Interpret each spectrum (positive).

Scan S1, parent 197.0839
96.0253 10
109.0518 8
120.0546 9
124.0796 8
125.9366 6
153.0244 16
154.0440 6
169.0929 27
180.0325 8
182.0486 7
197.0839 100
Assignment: Ion formula probably C10H14ClN2+. It comes off at 402 s.

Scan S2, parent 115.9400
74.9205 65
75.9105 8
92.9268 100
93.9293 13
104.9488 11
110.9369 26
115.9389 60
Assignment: Reads as inorganic or metal-containing ion. Confidence 0.80. It comes off at 421 s.

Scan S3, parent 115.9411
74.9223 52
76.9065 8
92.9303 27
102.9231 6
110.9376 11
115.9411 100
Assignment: Reads as inorganic or metal-containing ion. Confidence 0.80. It comes off at 423 s.

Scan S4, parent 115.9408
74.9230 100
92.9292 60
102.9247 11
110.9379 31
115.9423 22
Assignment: Reads as inorganic or metal-containing ion. Confidence 0.80. It comes off at 429 s.

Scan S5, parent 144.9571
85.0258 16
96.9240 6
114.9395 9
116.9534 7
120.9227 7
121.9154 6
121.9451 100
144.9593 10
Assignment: Reads as inorganic or metal-containing ion. This scan alone may not settle the call. Confidence 0.78. It comes off at 453 s.

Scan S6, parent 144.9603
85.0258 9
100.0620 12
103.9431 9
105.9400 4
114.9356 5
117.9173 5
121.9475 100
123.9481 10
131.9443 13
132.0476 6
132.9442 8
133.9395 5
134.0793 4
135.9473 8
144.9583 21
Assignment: Reads as inorganic or metal-containing ion. Confidence 0.80. It comes off at 464 s.

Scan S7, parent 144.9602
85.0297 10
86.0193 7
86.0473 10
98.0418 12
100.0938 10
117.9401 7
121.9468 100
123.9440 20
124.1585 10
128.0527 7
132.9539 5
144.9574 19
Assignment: Reads as inorganic or metal-containing ion. This scan alone may not settle the call. Confidence 0.78. It comes off at 467 s.

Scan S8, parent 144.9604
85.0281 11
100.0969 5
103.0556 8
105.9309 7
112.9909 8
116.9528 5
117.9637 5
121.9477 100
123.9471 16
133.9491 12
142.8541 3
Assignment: Reads as inorganic or metal-containing ion. Confidence 0.80. It comes off at 468 s.

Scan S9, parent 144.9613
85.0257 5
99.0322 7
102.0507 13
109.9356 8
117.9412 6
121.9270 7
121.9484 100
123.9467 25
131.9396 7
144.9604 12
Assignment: Reads as inorganic or metal-containing ion. Confidence 0.80. It comes off at 470 s.

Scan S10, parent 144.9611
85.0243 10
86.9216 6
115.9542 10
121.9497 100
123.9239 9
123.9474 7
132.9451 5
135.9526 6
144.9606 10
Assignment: Reads as inorganic or metal-containing ion. Confidence 0.80. It comes off at 471 s.

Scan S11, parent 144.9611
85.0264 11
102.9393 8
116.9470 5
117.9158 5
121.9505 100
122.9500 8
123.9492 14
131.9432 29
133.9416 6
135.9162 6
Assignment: Reads as inorganic or metal-containing ion. Confidence 0.80. It comes off at 472 s.

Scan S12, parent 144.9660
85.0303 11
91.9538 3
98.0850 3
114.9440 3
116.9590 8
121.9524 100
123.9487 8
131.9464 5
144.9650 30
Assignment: Reads as inorganic or metal-containing ion. Confidence 0.80. It comes off at 499 s.

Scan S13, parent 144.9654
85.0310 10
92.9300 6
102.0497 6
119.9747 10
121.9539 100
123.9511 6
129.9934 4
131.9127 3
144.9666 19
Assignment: Reads as inorganic or metal-containing ion. Confidence 0.80. It comes off at 501 s.

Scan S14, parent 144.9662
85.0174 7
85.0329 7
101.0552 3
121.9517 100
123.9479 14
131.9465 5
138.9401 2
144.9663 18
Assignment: Reads as inorganic or metal-containing ion. Confidence 0.80. It comes off at 502 s.

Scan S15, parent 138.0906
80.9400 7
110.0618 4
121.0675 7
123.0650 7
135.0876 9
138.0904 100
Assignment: Composition C8H12NO+; not identified further. This scan alone may not settle the call. It comes off at 528 s.

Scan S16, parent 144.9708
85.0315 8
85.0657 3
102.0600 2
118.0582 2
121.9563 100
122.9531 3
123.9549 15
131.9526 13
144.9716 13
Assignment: Reads as inorganic or metal-containing ion. Confidence 0.80. It comes off at 532 s.

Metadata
Species named by the depositors: Escherichia coli
Instrument: maXis 4G
Material: culture supernatant
Medium: tryptic soy broth
Extract: solid-phase extraction, methanol eluate
Data set: AMG Bloom Attack
Tags: bacteria, cultures, bloom
